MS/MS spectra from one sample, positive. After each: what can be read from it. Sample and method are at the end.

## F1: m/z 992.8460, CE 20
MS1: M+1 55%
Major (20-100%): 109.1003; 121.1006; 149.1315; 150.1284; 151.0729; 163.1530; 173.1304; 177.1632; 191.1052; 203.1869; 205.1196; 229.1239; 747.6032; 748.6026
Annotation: Small ions: 150.1284 C10H16N+, 121.1006 C9H13+. No formula scored well. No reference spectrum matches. tR 553 s.

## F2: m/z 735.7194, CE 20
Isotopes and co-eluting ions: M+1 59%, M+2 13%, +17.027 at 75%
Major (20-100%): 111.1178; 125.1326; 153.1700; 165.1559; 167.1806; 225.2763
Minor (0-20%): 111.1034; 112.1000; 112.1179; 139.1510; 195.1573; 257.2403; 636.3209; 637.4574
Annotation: Best ion formula, uncertain: C48H95O4+. This ion alone may not settle the call. tR 545 s.

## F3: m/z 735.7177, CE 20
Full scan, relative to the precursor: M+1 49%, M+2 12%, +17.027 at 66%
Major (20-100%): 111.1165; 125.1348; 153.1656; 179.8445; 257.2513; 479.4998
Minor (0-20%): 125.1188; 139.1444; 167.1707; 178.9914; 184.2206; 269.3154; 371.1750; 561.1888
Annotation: Best ion formula, uncertain: C48H95O4+. This ion alone may not settle the call. Some main peaks are unassigned, so the spectrum may be mixed. tR 546 s.

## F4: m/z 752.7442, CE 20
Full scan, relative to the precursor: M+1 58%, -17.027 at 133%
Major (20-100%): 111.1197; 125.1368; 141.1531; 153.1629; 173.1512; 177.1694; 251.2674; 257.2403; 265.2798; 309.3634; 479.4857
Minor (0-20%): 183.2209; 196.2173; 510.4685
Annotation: Best ion formula, uncertain: C48H98NO4+. A better scan would help confirm this. Some main peaks are unassigned, so the spectrum may be mixed. tR 545 s.

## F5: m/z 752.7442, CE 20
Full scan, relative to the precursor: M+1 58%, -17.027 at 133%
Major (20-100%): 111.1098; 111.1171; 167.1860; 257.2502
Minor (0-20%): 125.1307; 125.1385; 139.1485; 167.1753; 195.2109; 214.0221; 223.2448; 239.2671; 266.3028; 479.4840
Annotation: Best ion formula, uncertain: C48H98NO4+. tR 545 s.

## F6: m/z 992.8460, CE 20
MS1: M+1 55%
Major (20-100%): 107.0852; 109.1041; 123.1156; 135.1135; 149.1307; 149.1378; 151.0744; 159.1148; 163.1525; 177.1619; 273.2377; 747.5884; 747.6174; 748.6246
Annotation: Best ion formula, uncertain: C60H114NO9+. Some main peaks are unassigned, so the spectrum may be mixed. tR 554 s.

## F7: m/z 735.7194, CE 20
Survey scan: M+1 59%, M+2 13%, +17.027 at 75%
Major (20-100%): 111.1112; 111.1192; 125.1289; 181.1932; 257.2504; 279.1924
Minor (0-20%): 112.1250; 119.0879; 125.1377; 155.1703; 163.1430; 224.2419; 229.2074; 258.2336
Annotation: Best ion formula, uncertain: C48H95O4+. This ion alone may not settle the call. Some main peaks are unassigned, so the spectrum may be mixed. tR 545 s.

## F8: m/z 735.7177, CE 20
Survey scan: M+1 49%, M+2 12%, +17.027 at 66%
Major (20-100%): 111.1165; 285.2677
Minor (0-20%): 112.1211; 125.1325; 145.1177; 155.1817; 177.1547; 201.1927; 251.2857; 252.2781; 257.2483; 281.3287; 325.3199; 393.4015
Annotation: Best ion formula, uncertain: C48H95O4+. Confidence 0.58. tR 546 s.

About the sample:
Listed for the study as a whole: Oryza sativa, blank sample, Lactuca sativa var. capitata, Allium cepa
Instrument: Waters Xevo G2 Q-Tof
Sample metadata: growth med: soil (promix and vermiculite); organism: Benincasa hispida; cultivar: Hime tougan
Title: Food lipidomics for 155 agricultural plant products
